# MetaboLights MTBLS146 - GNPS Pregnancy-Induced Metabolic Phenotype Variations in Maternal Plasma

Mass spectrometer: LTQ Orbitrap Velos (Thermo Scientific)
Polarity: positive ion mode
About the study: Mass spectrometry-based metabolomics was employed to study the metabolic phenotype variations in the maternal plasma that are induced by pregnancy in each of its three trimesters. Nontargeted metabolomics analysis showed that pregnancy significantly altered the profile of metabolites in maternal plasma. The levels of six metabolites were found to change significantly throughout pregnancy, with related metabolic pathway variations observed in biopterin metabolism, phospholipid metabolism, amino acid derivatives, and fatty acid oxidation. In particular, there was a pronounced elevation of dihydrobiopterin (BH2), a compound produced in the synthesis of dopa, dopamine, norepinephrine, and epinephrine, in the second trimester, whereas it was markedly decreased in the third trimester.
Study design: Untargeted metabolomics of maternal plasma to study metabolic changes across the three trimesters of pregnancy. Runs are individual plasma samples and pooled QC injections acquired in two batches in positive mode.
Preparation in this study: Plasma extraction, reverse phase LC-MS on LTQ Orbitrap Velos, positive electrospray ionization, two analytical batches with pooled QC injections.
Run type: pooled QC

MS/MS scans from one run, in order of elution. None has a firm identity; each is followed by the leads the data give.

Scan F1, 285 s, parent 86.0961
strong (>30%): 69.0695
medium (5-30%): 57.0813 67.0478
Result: Ion formula C5H12N+; adduct and structure open. This scan alone may not settle the call.
Peak assignments: 69.0695 C5H9+ loss of NH3

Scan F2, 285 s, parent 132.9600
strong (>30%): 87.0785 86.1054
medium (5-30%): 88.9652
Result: Reads as inorganic or metal-containing ion. This scan alone may not settle the call.

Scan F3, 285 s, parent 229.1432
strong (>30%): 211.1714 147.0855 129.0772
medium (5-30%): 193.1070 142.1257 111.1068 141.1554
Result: Tentative composition C12H21O4+. This scan alone may not settle the call. Much of the strong signal is not assigned to this ion.
